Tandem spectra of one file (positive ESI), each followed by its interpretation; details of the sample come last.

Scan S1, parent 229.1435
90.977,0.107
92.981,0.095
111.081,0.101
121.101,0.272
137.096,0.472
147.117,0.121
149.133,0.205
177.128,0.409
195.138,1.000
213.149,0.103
Composition C12H21O4+; not identified further. Observed at 4.7 min.

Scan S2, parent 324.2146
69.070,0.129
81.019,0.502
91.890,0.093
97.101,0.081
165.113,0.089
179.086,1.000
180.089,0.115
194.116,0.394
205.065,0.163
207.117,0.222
Low-mass fragments fit 97.101 C7H13+, 69.070 C5H9+. Observed at 6.4 min.

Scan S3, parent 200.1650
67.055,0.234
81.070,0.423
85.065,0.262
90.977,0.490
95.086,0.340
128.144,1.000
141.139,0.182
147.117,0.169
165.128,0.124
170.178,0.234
Tentative composition C11H22NO2+. This spectrum alone may not be enough to confirm it. Observed at 6.9 min.
Peaks:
m/z 165.128 C11H17O+ (H2O + NH3 lost)
m/z 147.117 C11H15+ (2 H2O + NH3 lost)
m/z 95.086 C7H11+
m/z 85.065 C5H9O+
m/z 81.070 C6H9+
m/z 67.055 C5H7+

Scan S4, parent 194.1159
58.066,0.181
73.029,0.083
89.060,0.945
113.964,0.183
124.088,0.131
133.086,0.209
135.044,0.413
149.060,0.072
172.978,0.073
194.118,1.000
Ion C11H16NO2+, likely [M+H]+ of C11H15NO2; structure open. Observed at 7.0 min.
Peaks:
m/z 194.118 precursor
m/z 149.060 C9H9O2+ (C2H7N lost)
m/z 135.044 C8H7O2+ (C3H9N lost)
m/z 73.029 C3H5O2+
m/z 58.066 C3H8N+

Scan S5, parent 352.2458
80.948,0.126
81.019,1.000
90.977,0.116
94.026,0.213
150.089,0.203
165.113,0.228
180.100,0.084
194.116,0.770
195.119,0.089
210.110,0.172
Ion C18H35NNaO4+, likely [M+Na]+ of C18H35NO4; structure open. Observed at 7.0 min.
Structure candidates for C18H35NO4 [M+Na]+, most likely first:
19% CCCCCCCCC1OOC(CCCCCCCC(N)=O)O1 (in silico)
81% other
Peaks:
m/z 210.110 C9H17NNaO3+
m/z 194.116 C9H17NNaO2+
m/z 180.100 C8H15NNaO2+
m/z 165.113 C7H17O4+
m/z 150.089 C7H13NNaO+
m/z 94.026 C3H5NNaO+
m/z 81.019 CH5O4+

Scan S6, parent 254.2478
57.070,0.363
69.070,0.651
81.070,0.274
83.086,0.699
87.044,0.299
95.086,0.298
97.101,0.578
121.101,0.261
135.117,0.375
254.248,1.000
Ion C16H32NO+, likely [M+H]+ of C16H31NO; structure open. Observed at 7.0 min.
Peaks:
m/z 254.248 precursor
m/z 135.117 C10H15+
m/z 121.101 C9H13+
m/z 97.101 C7H13+
m/z 95.086 C7H11+
m/z 83.086 C6H11+
m/z 81.070 C6H9+
m/z 69.070 C5H9+
m/z 57.070 C4H9+

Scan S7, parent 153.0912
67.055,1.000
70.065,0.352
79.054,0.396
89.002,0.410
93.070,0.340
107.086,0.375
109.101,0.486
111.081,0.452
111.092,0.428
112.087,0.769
Mass differences fit C2H2O to 111.081, CO2 to 109.101, CH2O2 to 107.086, C2H4O2 to 93.070. Low-mass fragments fit 112.087 C5H10N3+, 111.092 C6H11N2+, 111.081 C7H11O+, 109.101 C8H13+, 107.086 C8H11+, 93.070 C7H9+, 79.054 C6H7+, 67.055 C5H7+. Observed at 7.0 min.

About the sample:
Acquired on: Q Exactive
Study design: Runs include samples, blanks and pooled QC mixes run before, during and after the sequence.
Dataset: Laboratory UC Berkeley Metabolomics
Keywords: metabolomics, LC/MS
Accession: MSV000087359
